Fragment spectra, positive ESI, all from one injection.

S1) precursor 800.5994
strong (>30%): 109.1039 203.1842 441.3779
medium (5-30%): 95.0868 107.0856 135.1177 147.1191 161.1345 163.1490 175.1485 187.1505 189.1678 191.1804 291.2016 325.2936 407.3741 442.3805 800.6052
Best ion formula, uncertain: C48H82NO8+. (p = 0.80). Retention time: 917 s.
Annotated peaks: 95.0868 C7H11+; 107.0856 C8H11+; 191.1804 C14H23+; 800.6052 C48H82NO8+ precursor

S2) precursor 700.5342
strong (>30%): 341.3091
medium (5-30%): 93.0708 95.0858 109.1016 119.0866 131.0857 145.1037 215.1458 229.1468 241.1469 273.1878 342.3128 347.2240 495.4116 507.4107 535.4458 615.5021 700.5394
Best ion formula, uncertain: C39H74NO9+. (p = 0.56). Retention time: 915 s.
Annotated peaks: 93.0708 C7H9+; 95.0858 C7H11+; 109.1016 C8H13+; 119.0866 C9H11+; 131.0857 C10H11+; 535.4458 C37H59O2+ loss of C2H15NO7; 700.5394 C39H74NO9+ precursor

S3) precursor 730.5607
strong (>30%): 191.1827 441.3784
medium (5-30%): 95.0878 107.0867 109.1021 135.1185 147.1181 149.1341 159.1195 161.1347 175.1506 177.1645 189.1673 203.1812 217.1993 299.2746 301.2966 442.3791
Fragments with one fitting formula: 109.1021 C8H13+, 107.0867 C8H11+. Retention time: 937 s.

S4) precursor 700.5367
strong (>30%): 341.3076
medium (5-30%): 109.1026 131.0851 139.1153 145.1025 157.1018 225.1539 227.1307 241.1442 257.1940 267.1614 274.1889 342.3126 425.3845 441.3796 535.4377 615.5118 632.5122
Fragments with one fitting formula: 109.1026 C8H13+. Retention time: 933 s.

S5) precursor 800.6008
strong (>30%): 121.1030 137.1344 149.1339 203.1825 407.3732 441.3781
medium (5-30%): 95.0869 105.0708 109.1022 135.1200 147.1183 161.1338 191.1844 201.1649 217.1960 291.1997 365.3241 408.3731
Best ion formula, uncertain: C48H82NO8+. (p = 0.80). Retention time: 932 s.
Annotated peaks: 95.0869 C7H11+; 105.0708 C8H9+; 109.1022 C8H13+; 201.1649 C15H21+; 217.1960 C16H25+

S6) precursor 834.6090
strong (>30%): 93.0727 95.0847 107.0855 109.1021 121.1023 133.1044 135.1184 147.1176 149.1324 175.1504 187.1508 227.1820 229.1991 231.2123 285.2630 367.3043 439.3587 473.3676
Fragments with one fitting formula: 109.1021 C8H13+. Retention time: 924 s.

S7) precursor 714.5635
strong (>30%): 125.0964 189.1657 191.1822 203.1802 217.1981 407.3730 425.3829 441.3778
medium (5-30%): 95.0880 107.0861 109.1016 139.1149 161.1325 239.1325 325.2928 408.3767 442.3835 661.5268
Fragments with one fitting formula: 109.1016 C8H13+, 107.0861 C8H11+. Retention time: 925 s.

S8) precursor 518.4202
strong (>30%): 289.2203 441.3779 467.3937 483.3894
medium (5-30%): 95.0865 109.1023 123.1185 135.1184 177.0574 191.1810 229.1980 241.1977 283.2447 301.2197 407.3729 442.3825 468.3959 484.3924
Ion formula C32H56NO4+; adduct and structure open. Retention time: 920 s.

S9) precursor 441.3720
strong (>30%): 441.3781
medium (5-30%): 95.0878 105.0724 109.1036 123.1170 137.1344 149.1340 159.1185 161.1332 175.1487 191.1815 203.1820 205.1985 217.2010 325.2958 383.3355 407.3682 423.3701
Unassigned. Retention time: 933 s.

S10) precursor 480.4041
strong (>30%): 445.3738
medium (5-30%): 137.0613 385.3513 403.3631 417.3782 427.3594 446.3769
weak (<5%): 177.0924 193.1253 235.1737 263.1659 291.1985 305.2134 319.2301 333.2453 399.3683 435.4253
Likely formula C29H50O4 ([M+NH4]+, ion C29H54NO4+). Retention time: 928 s.

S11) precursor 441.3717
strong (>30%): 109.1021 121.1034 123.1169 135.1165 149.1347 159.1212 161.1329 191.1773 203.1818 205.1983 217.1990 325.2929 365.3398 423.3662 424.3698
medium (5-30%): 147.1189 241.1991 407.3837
Losses from the precursor: H2S to 407.3837. Fragments with one fitting formula: 109.1021 C8H13+. Retention time: 911 s.

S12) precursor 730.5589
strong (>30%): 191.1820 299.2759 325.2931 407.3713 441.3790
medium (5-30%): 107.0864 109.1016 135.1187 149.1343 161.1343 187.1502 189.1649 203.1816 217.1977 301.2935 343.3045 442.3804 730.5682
Fragments with one fitting formula: 109.1016 C8H13+, 107.0864 C8H11+. Retention time: 926 s.

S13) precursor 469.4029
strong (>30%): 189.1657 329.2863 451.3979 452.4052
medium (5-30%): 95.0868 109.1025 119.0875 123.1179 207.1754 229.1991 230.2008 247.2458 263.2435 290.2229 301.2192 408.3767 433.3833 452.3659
Losses from the precursor: 2 H2O to 433.3833. Fragments with one fitting formula: 109.1025 C8H13+, 95.0868 C7H11+. Retention time: 923 s.

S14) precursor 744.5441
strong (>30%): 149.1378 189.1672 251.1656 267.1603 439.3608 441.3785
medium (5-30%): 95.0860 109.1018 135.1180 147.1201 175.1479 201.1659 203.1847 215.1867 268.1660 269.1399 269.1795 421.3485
Best ion formula, uncertain: C44H74NO8+. (p = 0.56). Retention time: 927 s.
Annotated peaks: 95.0860 C7H11+; 109.1018 C8H13+; 251.1656 C15H23O3+; 267.1603 C15H23O4+; 269.1399 C14H21O5+; 439.3608 C30H47O2+

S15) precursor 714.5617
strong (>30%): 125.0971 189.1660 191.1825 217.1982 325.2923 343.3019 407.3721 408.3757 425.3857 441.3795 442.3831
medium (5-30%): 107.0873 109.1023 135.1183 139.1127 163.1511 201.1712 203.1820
Fragments with one fitting formula: 109.1023 C8H13+. Retention time: 936 s.

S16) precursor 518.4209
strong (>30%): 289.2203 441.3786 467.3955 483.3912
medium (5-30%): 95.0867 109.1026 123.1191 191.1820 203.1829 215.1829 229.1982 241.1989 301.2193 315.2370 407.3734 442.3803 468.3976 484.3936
Ion formula C32H56NO4+; adduct and structure open. This scan alone may not settle the call. Retention time: 922 s.

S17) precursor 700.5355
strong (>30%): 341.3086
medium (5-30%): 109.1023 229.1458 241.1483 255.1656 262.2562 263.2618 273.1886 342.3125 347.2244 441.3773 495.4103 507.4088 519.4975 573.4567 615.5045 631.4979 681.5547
Fragments with one fitting formula: 109.1023 C8H13+. Retention time: 921 s.

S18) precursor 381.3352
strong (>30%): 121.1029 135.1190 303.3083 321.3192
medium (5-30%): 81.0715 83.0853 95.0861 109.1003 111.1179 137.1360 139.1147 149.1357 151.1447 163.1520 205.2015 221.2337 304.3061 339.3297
Fragments with one fitting formula: 111.1179 C8H15+, 95.0861 C7H11+, 83.0853 C6H11+, 81.0715 C6H9+. Retention time: 914 s.

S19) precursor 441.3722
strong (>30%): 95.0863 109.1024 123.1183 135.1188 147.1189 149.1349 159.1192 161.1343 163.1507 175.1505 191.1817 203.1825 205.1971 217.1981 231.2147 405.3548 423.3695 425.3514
Fragments with one fitting formula: 109.1024 C8H13+, 95.0863 C7H11+. Retention time: 922 s.

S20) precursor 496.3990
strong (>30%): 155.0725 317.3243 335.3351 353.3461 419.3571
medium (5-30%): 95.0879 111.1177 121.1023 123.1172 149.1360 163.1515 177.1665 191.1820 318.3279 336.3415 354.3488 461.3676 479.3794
Best ion formula, uncertain: C29H54NO5+. This scan alone may not settle the call. Retention time: 918 s.

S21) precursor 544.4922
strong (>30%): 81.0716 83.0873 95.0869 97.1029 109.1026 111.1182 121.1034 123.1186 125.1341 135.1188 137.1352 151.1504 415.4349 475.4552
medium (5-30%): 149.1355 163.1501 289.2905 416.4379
Best ion formula, uncertain: C32H66NO5+. Retention time: 929 s.

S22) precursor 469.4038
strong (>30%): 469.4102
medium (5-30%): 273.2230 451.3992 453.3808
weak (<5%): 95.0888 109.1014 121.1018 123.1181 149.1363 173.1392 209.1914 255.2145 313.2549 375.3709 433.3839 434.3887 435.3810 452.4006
Losses from the precursor: 2 H2O to 433.3839. Retention time: 916 s.

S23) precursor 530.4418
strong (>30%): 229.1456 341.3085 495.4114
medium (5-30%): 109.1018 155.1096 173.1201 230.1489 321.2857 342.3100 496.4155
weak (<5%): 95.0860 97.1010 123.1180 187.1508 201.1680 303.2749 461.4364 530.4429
Ion formula C30H60NO6+; adduct and structure open. Retention time: 920 s.

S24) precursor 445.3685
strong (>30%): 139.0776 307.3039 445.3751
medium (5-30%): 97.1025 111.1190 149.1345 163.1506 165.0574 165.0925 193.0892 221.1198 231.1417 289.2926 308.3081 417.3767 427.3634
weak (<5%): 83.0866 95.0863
Losses from the precursor: CO to 417.3767. Fragments with one fitting formula: 97.1025 C7H13+, 95.0863 C7H11+, 83.0866 C6H11+. Retention time: 938 s.

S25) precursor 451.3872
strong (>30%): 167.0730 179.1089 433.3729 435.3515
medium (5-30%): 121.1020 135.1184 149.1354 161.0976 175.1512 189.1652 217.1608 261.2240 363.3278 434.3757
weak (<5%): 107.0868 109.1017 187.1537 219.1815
Losses from the precursor: H2O to 433.3729. Retention time: 921 s.

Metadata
Source given for the study: eudicotyledons
MS platform: Maxis II q-TOF
Preparation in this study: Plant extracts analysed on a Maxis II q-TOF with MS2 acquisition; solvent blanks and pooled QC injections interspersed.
Project: Various plant parts
